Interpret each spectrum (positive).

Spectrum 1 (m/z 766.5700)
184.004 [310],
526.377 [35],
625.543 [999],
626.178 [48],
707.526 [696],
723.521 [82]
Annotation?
Best ion formula, uncertain: C44H81NO7P+. RT 47.2 min.

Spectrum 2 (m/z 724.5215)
120.966 [677],
164.007 [999],
184.072 [724] "C5H15NO4P+",
186.077 [330],
266.283 [343] "C18H36N+",
279.267 [433] "C19H35O+",
361.272 [893] "C23H37O3+",
364.259 [529] "C18H39NO4P+",
441.236 [341],
681.480 [651] "C39H70O7P+ (C2H5N lost)"
Annotation?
Best ion formula, uncertain: C41H75NO7P+. Likely class: Glycerophospholipids. (p = 0.86). RT 48.2 min.

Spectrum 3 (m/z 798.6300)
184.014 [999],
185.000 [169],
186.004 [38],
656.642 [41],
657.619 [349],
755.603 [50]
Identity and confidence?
Best ion formula, uncertain: C46H89NO7P+. This scan alone may not settle the call. (p = 0.79). RT 49.4 min.

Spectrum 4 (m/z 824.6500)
184.002 [999],
184.985 [122] "C3H6O7P+",
639.571 [35],
682.642 [62],
683.655 [505],
807.518 [32]
Identity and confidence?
Best ion formula, uncertain: C48H91NO7P+. This scan alone may not settle the call. (p = 0.80). RT 50.6 min.

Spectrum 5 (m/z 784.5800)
184.015 [999] "C7H7NO3P+",
184.983 [46] "C3H6O7P+",
600.545 [47] "C36H75NO3P+",
627.560 [35],
628.574 [84] "C38H79NO3P+",
629.579 [373],
723.641 [36],
724.529 [328],
725.532 [175] "C41H76NO7P+•"
Which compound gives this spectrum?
Best ion formula, uncertain: C44H83NO8P+. (p = 0.64). RT 46.7 min.

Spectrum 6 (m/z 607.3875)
95.085 [43] "C7H11+",
327.077 [124] "C18H16O4P+",
383.138 [537] "C22H24O4P+",
439.201 [999] "C26H32O4P+",
495.263 [808] "C30H40O4P+"
What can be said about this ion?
C38H56O4P+; most likely C38H55O4P as [M+H]+. No structure assigned. (p = 0.86). RT 49.2 min.
Possible structures for C38H55O4P [M+H]+ (probability): CC(C)(C)c1ccc(OP(=O)(Oc2ccc(C(C)(C)C)cc2C(C)(C)C)Oc2ccc(C(C)(C)C)cc2C(C)(C)C)cc1 (in silico) 0.16; (2-tert-butylphenyl) bis(2,4-ditert-butylphenyl) phosphate, CC(C)(C)c1ccc(OP(=O)(Oc2ccccc2C(C)(C)C)Oc2ccc(C(C)(C)C)cc2C(C)(C)C)c(C(C)(C)C)c1 0.04; something else 0.80

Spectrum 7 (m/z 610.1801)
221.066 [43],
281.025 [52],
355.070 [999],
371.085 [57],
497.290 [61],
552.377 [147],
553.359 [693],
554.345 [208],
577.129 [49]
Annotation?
Reads as siloxane background ion. This scan alone may not settle the call. (p = 0.93). RT 47.3 min.

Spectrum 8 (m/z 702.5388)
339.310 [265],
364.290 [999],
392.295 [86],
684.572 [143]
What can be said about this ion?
Best ion formula, uncertain: C39H77NO7P+. This scan alone may not settle the call. RT 48.9 min.

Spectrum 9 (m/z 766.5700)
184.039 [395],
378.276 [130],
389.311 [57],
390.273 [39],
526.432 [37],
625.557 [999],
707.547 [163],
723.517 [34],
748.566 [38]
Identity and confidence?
Best ion formula, uncertain: C44H81NO7P+. This scan alone may not settle the call. RT 48.4 min.

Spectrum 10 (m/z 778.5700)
386.292 [39],
387.296 [31],
389.320 [383] "C29H41+",
390.274 [999] "C20H41NO4P+",
392.295 [87],
393.296 [107],
394.301 [56],
637.588 [84] "C44H77O2+",
760.609 [164]
What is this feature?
The ion is C45H81NO7P+. Likely class: Glycerophospholipids. This scan alone may not settle the call. (p = 0.94). RT 47.2 min.

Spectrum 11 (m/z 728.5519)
339.298 [212],
390.300 [999] "C24H40NO3+",
710.588 [122]
Best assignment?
Best ion formula, uncertain: C41H79NO7P+. Likely class: Glycerophospholipids. This scan alone may not settle the call. (p = 0.82). RT 47.9 min.

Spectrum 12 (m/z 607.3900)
95.085 [80] "C7H11+",
97.101 [44] "C7H13+",
109.101 [54] "C8H13+",
439.202 [53] "C26H32O4P+",
495.264 [310] "C30H40O4P+",
551.326 [999] "C34H48O4P+ (C4H8 lost)",
607.389 [213] "C38H56O4P+ (precursor)"
What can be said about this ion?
C38H56O4P+; most likely C38H55O4P as [M+H]+. No structure assigned. This scan alone may not settle the call. (p = 0.77). RT 50.3 min.
Possible structures for C38H55O4P [M+H]+ (probability): CC(C)(C)c1ccc(OP(=O)(Oc2ccc(C(C)(C)C)cc2C(C)(C)C)Oc2ccc(C(C)(C)C)cc2C(C)(C)C)cc1 (in silico) 0.11; (2-tert-butylphenyl) bis(2,4-ditert-butylphenyl) phosphate, CC(C)(C)c1ccc(OP(=O)(Oc2ccccc2C(C)(C)C)Oc2ccc(C(C)(C)C)cc2C(C)(C)C)c(C(C)(C)C)c1 0.03; something else 0.86

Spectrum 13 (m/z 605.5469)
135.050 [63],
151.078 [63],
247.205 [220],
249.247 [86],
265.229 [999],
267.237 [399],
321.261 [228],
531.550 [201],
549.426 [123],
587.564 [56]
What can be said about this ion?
Best ion formula, uncertain: C39H73O4+. This scan alone may not settle the call. RT 50.1 min.

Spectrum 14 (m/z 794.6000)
184.000 [999] "C3H7NO6P+",
526.337 [55],
653.564 [943],
735.550 [252]
What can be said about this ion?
Best ion formula, uncertain: C46H85NO7P+. Likely class: Glycerophospholipids. This scan alone may not settle the call. (p = 0.79). RT 49.5 min.

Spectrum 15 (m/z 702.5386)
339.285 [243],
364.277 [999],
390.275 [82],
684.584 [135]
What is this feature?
Best ion formula, uncertain: C39H77NO7P+. This scan alone may not settle the call. RT 47.8 min.

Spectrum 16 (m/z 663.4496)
439.201 [166] "C26H32O4P+",
495.263 [999] "C30H40O4P+",
551.326 [474] "C34H48O4P+",
607.388 [83] "C38H56O4P+ (C4H8 lost)"
Which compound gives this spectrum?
[M+H]+ of C42H63O4P; probably Tris(2,4-di-tert-butylphenyl)phosphate, CC(C)(C)c1ccc(OP(=O)(Oc2ccc(C(C)(C)C)cc2C(C)(C)C)Oc2ccc(C(C)(C)C)cc2C(C)(C)C)c(C(C)(C)C)c1 or a near isomer. Likely class: Organic phosphoric acids and derivatives. (p = 0.75). RT 47.8 min.
Possible structures for C42H63O4P [M+H]+ (probability): Tris(2,4-di-tert-butylphenyl)phosphate, CC(C)(C)c1ccc(OP(=O)(Oc2ccc(C(C)(C)C)cc2C(C)(C)C)Oc2ccc(C(C)(C)C)cc2C(C)(C)C)c(C(C)(C)C)c1 0.40; tris(3,5-ditert-butylphenyl) phosphate, CC(C)(C)c1cc(OP(=O)(Oc2cc(C(C)(C)C)cc(C(C)(C)C)c2)Oc2cc(C(C)(C)C)cc(C(C)(C)C)c2)cc(C(C)(C)C)c1 0.04; something else 0.56

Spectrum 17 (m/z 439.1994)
327.077 [779] "C18H16O4P+",
328.081 [107],
383.139 [999] "C22H24O4P+ (C4H8 lost)",
384.143 [172],
439.202 [497] "C26H32O4P+ (precursor)"
Which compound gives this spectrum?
C26H32O4P+; most likely C26H31O4P as [M+H]+. No structure assigned. (p = 0.78). RT 47.4 min.
Possible structures for C26H31O4P [M+H]+ (probability): bis(4-tert-butylphenyl) phenyl phosphate, CC(C)(C)c1ccc(OP(=O)(Oc2ccccc2)Oc2ccc(C(C)(C)C)cc2)cc1 0.30; bis(2-tert-butylphenyl) phenyl phosphate, CC(C)(C)c1ccccc1OP(=O)(Oc1ccccc1)Oc1ccccc1C(C)(C)C 0.12; (2,4-ditert-butylphenyl) diphenyl phosphate, CC(C)(C)c1ccc(OP(=O)(Oc2ccccc2)Oc2ccccc2)c(C(C)(C)C)c1 0.03; something else 0.55

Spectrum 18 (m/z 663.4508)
495.263 [222] "C30H40O4P+",
551.197 [53],
551.326 [999] "C34H48O4P+",
551.452 [52],
607.239 [45],
607.389 [871] "C38H56O4P+ (C4H8 lost)",
607.538 [45],
663.451 [264] "C42H64O4P+ (precursor)"
Best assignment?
[M+H]+ of C42H63O4P; probably Tris(2,4-di-tert-butylphenyl)phosphate, CC(C)(C)c1ccc(OP(=O)(Oc2ccc(C(C)(C)C)cc2C(C)(C)C)Oc2ccc(C(C)(C)C)cc2C(C)(C)C)c(C(C)(C)C)c1 or a near isomer. Likely class: Organic phosphoric acids and derivatives. (p = 0.76). RT 50.0 min.
Possible structures for C42H63O4P [M+H]+ (probability): Tris(2,4-di-tert-butylphenyl)phosphate, CC(C)(C)c1ccc(OP(=O)(Oc2ccc(C(C)(C)C)cc2C(C)(C)C)Oc2ccc(C(C)(C)C)cc2C(C)(C)C)c(C(C)(C)C)c1 0.50; something else 0.50

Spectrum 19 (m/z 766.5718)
184.001 [375],
378.262 [999] "C22H36NO4+",
389.288 [417],
392.269 [54],
406.284 [215],
611.541 [77],
625.521 [922],
626.160 [43],
707.533 [120] "C42H76O6P+ (C2H5NO lost)",
748.606 [204]
What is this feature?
Best ion formula, uncertain: C44H81NO7P+. This scan alone may not settle the call. (p = 0.73). RT 49.9 min.

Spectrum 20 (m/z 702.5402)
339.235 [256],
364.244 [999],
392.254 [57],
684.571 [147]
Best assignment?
Best ion formula, uncertain: C39H77NO7P+. This scan alone may not settle the call. RT 50.0 min.

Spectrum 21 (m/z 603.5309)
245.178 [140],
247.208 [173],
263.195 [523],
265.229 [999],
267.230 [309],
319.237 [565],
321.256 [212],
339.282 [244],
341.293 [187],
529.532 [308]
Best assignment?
Best ion formula, uncertain: C39H71O4+. RT 46.9 min.

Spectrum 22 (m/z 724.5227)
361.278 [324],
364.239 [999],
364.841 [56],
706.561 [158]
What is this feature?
Best ion formula, uncertain: C41H75NO7P+. Likely class: Glycerophospholipids. This scan alone may not settle the call. (p = 0.82). RT 47.2 min.

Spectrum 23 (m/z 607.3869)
113.008 [54],
167.911 [51],
289.076 [47],
315.343 [49],
331.129 [43],
348.905 [45],
383.138 [101] "C22H24O4P+",
439.201 [481] "C26H32O4P+",
495.263 [999] "C30H40O4P+",
551.326 [87] "C34H48O4P+ (C4H8 lost)"
Identity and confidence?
C38H56O4P+; most likely C38H55O4P as [M+H]+. No structure assigned. Likely class: Organic phosphoric acids and derivatives. (p = 0.87). RT 48.1 min.
Possible structures for C38H55O4P [M+H]+ (probability): CC(C)(C)c1ccc(OP(=O)(Oc2ccc(C(C)(C)C)cc2C(C)(C)C)Oc2ccc(C(C)(C)C)cc2C(C)(C)C)cc1 (in silico) 0.16; (2-tert-butylphenyl) bis(2,4-ditert-butylphenyl) phosphate, CC(C)(C)c1ccc(OP(=O)(Oc2ccccc2C(C)(C)C)Oc2ccc(C(C)(C)C)cc2C(C)(C)C)c(C(C)(C)C)c1 0.04; something else 0.80

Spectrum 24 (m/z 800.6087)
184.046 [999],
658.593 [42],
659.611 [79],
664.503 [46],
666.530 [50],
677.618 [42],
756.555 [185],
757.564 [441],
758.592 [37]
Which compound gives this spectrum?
Best ion formula, uncertain: C45H87NO8P+. This scan alone may not settle the call. RT 47.9 min.

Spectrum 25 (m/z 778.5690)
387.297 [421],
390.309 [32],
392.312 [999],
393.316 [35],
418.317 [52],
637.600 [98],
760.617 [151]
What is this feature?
Best ion formula, uncertain: C45H81NO7P+. RT 50.3 min.

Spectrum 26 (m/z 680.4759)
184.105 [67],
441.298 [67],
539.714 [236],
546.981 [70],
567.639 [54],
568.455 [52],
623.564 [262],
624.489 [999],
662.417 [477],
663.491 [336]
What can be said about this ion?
Best ion formula, uncertain: C42H67NO4P+. Another ion of the same compound would help confirm this. Some main peaks are unassigned, so the spectrum may be mixed. RT 49.0 min.

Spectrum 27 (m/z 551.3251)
327.077 [216] "C18H16O4P+",
383.139 [681] "C22H24O4P+",
439.202 [999] "C26H32O4P+",
495.263 [614] "C30H40O4P+ (C4H8 lost)"
What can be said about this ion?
Tentatively bis(2,4-ditert-butylphenyl) phenyl phosphate, CC(C)(C)c1ccc(OP(=O)(Oc2ccccc2)Oc2ccc(C(C)(C)C)cc2C(C)(C)C)c(C(C)(C)C)c1 or a related isomer (C34H47O4P, [M+H]+). Likely class: Organic phosphoric acids and derivatives. (p = 0.52). RT 47.1 min.
Possible structures for C34H47O4P [M+H]+ (probability): bis(2,4-ditert-butylphenyl) phenyl phosphate, CC(C)(C)c1ccc(OP(=O)(Oc2ccccc2)Oc2ccc(C(C)(C)C)cc2C(C)(C)C)c(C(C)(C)C)c1 0.34; something else 0.66

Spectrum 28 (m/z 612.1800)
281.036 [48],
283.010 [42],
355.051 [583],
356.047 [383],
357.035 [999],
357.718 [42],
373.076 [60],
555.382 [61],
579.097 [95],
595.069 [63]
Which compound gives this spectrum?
Reads as siloxane background ion. This scan alone may not settle the call. (p = 0.93). RT 47.4 min.

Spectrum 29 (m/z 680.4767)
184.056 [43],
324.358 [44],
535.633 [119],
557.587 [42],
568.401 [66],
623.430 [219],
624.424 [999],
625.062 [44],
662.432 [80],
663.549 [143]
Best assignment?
Best ion formula, uncertain: C42H67NO4P+. Another ion of the same compound would help confirm this. RT 46.9 min.

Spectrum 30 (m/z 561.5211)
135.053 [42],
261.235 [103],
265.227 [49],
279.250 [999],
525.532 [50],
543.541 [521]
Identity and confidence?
Best ion formula, uncertain: C37H69O3+. This scan alone may not settle the call. Some main peaks are unassigned, so the spectrum may be mixed. RT 48.5 min.

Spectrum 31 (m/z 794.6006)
184.030 [999],
508.419 [34],
526.341 [130] "C29H51O6P+•",
653.595 [280] "C41H82O3P+",
735.577 [93]
Which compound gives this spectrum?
Best ion formula, uncertain: C46H85NO7P+. (p = 0.81). RT 47.7 min.

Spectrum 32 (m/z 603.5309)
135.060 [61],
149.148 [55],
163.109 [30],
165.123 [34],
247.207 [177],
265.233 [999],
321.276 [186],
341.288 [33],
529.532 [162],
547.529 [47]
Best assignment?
Best ion formula, uncertain: C39H71O4+. This scan alone may not settle the call. RT 45.8 min.

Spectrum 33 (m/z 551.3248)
222.841 [44],
356.126 [41],
383.140 [174] "C22H24O4P+",
439.201 [692] "C26H32O4P+",
495.263 [999] "C30H40O4P+ (C4H8 lost)"
What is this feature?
Tentatively bis(2,4-ditert-butylphenyl) phenyl phosphate, CC(C)(C)c1ccc(OP(=O)(Oc2ccccc2)Oc2ccc(C(C)(C)C)cc2C(C)(C)C)c(C(C)(C)C)c1 or a related isomer (C34H47O4P, [M+H]+). Likely class: Organic phosphoric acids and derivatives. (p = 0.52). RT 48.2 min.
Possible structures for C34H47O4P [M+H]+ (probability): bis(2,4-ditert-butylphenyl) phenyl phosphate, CC(C)(C)c1ccc(OP(=O)(Oc2ccccc2)Oc2ccc(C(C)(C)C)cc2C(C)(C)C)c(C(C)(C)C)c1 0.33; something else 0.67

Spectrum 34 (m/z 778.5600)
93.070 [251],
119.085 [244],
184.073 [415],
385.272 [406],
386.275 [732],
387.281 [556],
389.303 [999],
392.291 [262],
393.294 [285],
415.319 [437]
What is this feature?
Best ion formula, uncertain: C45H79NO7P+. The selected precursor is its M+2 isotope peak. (p = 0.52). RT 48.2 min.

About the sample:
Species: Homo sapiens
MS platform: LTQ Orbitrap Velos
Study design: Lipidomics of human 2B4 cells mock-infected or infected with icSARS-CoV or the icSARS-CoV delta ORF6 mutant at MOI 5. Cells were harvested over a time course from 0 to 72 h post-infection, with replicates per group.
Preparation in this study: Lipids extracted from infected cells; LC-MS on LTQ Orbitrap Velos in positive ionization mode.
This injection: treatment: icSARS-CoV infection; strain: 2B4; material: cells; dose: MOI 5; time: 36 h post-infection; method: lipidomics, positive ionization, LTQ Orbitrap Velos
Title: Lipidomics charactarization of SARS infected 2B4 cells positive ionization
